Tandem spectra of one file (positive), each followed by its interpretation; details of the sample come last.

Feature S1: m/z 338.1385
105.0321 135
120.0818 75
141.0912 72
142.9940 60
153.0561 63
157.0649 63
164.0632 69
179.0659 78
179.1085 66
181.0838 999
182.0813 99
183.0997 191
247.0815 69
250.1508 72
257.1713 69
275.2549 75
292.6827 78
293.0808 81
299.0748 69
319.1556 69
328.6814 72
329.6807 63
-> Ion formula probably C18H21NNaO4+. Another ion of the same compound would help confirm this. Elutes at 1.6 min.
Peak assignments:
182.0813 = C9H12NO3+ (C9H9NaO lost)
179.0659 = C8H12NaO3+ (C10H9NO lost)
157.0649 = C11H9O+ (C7H12NNaO3 lost)
141.0912 = C8H13O2+ (C10H8NNaO2 lost)
120.0818 = C8H10N+

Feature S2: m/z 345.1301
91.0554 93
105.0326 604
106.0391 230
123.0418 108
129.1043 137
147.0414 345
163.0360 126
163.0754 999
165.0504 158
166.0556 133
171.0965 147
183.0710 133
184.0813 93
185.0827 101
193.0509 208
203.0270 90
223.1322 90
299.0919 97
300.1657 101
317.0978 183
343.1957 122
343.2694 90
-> Ion formula probably C19H21O6+. This scan alone may not settle the call. Elutes at 2.1 min.
Peak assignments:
317.0978 = C17H17O6+ (C2H4 lost)
299.0919 = C17H15O5+ (C2H6O lost)
163.0754 = C10H11O2+ (C9H10O4 lost)
147.0414 = C9H7O2+ (C10H14O4 lost)
123.0418 = C7H7O2+
105.0326 = C7H5O+
91.0554 = C7H7+

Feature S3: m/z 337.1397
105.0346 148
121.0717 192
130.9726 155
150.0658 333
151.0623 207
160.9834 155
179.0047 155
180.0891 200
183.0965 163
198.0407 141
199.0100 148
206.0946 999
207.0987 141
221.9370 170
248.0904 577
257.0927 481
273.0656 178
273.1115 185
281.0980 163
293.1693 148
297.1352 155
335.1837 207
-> Ion formula probably C19H22NaO4+. Another ion of the same compound would help confirm this. Elutes at 1.4 min.
Peak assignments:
273.1115 = C16H17O4+ (C3H5Na lost)
183.0965 = C8H16NaO3+ (C11H6O lost)
105.0346 = C7H5O+

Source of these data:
Source: Homo sapiens
Instrument: maXis
Material: skin swab
Project: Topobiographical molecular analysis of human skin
